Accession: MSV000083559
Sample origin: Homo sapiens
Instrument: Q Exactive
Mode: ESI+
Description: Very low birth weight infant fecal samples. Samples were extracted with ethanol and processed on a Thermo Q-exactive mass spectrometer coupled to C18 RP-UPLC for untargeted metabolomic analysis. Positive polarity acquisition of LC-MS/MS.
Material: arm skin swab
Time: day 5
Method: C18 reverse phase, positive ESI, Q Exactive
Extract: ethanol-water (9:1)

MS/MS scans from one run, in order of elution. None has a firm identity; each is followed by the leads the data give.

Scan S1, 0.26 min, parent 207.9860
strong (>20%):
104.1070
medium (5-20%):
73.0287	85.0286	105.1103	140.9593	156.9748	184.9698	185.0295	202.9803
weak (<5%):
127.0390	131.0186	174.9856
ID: Likely inorganic or metal-containing ion. This scan alone may not settle the call.

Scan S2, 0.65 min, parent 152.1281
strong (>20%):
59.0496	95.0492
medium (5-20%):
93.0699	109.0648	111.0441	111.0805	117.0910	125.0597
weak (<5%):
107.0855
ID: Tentatively 2-(2-Ethoxyethoxy)ethanol, CCOCCOCCO (C6H14O3, [M+NH4]+).
Candidates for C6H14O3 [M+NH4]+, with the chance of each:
- 2-(2-Ethoxyethoxy)ethanol, CCOCCOCCO (0.52)
- other (0.48)
Fragment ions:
- 59.0496 C3H7O+ loss of C3H11NO2
- 117.0910 C6H13O2+ loss of H2O + NH3

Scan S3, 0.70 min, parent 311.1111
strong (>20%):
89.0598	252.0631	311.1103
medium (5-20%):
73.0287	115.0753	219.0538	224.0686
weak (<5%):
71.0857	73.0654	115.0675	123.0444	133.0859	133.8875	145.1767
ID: Formula candidates: C9H20N4O6P+, score 0.13. Fragments with one fitting formula: 123.0444 C7H7O2+, 89.0598 C4H9O2+, 73.0654 C4H9O+, 73.0287 C3H5O2+, 71.0857 C5H11+.

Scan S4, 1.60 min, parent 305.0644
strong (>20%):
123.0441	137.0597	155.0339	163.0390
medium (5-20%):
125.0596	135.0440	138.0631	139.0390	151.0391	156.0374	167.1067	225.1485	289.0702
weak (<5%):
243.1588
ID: Formula candidates: C15H13O7+, score 0.84; C9H14N4O6P+, score 0.13. Top candidate: [M+H]+ of C15H12O7. Assuming C15H13O7+: fragments: 163.0390 C9H7O3+, 155.0339 C7H7O4+, 151.0391 C8H7O3+, 139.0390 C7H7O3+, 137.0597 C8H9O2+, 135.0440 C8H7O2+, 125.0596 C7H9O2+, 123.0441 C7H7O2+.

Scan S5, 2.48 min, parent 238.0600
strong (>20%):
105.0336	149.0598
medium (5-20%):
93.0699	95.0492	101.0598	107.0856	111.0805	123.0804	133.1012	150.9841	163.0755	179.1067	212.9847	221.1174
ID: No confident match or formula.

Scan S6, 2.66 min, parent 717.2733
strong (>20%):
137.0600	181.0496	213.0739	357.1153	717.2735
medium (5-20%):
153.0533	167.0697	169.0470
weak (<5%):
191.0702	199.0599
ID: Tentative composition C34H46NaO15+. This ion alone may not settle the call.
Fragment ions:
- 137.0600 C8H9O2+
- 167.0697 C9H11O3+
- 169.0470 C6H10NaO4+
- 181.0496 C9H9O4+
- 191.0702 C11H11O3+
- 199.0599 C9H11O5+
- 213.0739 C8H14NaO5+
- 357.1153 C14H22NaO9+
- 717.2735 C34H46NaO15+ (precursor)

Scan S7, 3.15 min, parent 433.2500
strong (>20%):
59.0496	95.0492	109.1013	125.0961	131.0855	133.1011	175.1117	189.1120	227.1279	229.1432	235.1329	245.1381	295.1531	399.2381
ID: Fragments with one fitting formula: 133.1011 C10H13+, 131.0855 C10H11+, 109.1013 C8H13+, 59.0496 C3H7O+.

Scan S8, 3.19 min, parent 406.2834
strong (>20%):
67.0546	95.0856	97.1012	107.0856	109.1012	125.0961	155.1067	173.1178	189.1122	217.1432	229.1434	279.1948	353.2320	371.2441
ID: Fragments with one fitting formula: 173.1178 C9H17O3+, 109.1012 C8H13+, 107.0856 C8H11+, 97.1012 C7H13+, 95.0856 C7H11+, 67.0546 C5H7+.

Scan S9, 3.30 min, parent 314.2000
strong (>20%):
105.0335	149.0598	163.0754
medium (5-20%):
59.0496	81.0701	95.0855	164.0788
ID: Fragments with one fitting formula: 95.0855 C7H11+, 81.0701 C6H9+, 59.0496 C3H7O+.

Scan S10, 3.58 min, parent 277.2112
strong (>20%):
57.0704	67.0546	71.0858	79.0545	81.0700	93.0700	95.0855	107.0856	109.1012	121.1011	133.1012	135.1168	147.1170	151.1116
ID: Formula candidates: C13H29N2O4+, score 0.12. Fragments with one fitting formula: 71.0858 C5H11+, 67.0546 C5H7+, 57.0704 C4H9+.

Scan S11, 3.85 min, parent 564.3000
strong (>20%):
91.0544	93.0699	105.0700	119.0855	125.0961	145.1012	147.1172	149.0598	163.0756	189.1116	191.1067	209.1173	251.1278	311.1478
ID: Formula candidates: C26H46NO12+, score 0.36. Fragments with one fitting formula: 147.1172 C11H15+, 145.1012 C11H13+, 119.0855 C9H11+, 105.0700 C8H9+, 93.0699 C7H9+, 91.0544 C7H7+.

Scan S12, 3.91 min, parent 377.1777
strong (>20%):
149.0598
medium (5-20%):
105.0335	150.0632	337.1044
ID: Tentative composition C20H26NO6+. What was isolated is the M+1 isotope of that ion.

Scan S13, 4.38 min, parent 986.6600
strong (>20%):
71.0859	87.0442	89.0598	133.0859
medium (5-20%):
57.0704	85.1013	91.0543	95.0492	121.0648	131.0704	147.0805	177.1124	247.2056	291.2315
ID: Tentatively CCCCCCCCCc1ccc(OCCOCCOCCOCCOCCOCCOCCOCCOCCOCCOCCOCCOCCOCCOCCOCCOCCO)cc1 or a related isomer (C49H92O18, [M+NH4]+).
Candidates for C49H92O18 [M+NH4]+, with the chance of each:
- CCCCCCCCCc1ccc(OCCOCCOCCOCCOCCOCCOCCOCCOCCOCCOCCOCCOCCOCCOCCOCCOCCO)cc1 (0.37)
- CCCCCCC(C)(C)c1ccc(OCCOCCOCCOCCOCCOCCOCCOCCOCCOCCOCCOCCOCCOCCOCCOCCOCCO)cc1 (0.08)
- CCCCCC(C)(CC)c1ccc(OCCOCCOCCOCCOCCOCCOCCOCCOCCOCCOCCOCCOCCOCCOCCOCCOCCO)cc1 (0.07)
- other (0.48)
Fragment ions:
- 57.0704 C4H9+
- 71.0859 C5H11+
- 85.1013 C6H13+
- 87.0442 C4H7O2+
- 89.0598 C4H9O2+
- 91.0543 C7H7+
- 95.0492 C6H7O+
- 121.0648 C8H9O+
- 131.0704 C6H11O3+
- 133.0859 C6H13O3+
- 147.0805 C10H11O+
- 177.1124 C8H17O4+
- 247.2056 C17H27O+
- 291.2315 C19H31O2+

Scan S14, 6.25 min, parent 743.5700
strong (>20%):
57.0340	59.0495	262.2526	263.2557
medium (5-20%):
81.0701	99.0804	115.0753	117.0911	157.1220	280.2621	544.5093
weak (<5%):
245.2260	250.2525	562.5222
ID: Fragments with one fitting formula: 81.0701 C6H9+, 59.0495 C3H7O+, 57.0340 C3H5O+.

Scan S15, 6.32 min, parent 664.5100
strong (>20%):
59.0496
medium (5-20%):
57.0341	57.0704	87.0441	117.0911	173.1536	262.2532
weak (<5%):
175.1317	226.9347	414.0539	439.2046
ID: Formula candidates: C46H66NO2+, score 0.10. Fragments with one fitting formula: 87.0441 C4H7O2+, 59.0496 C3H7O+, 57.0704 C4H9+, 57.0341 C3H5O+.

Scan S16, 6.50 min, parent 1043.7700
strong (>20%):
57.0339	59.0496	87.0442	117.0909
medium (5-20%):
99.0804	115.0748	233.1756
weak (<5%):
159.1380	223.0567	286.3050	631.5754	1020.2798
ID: Fragments with one fitting formula: 87.0442 C4H7O2+, 59.0496 C3H7O+, 57.0339 C3H5O+.

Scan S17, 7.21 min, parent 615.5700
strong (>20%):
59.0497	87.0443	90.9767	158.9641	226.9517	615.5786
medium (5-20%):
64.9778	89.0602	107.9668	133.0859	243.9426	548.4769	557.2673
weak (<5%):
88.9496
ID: Fragments with one fitting formula: 89.0602 C4H9O2+, 87.0443 C4H7O2+, 59.0497 C3H7O+.
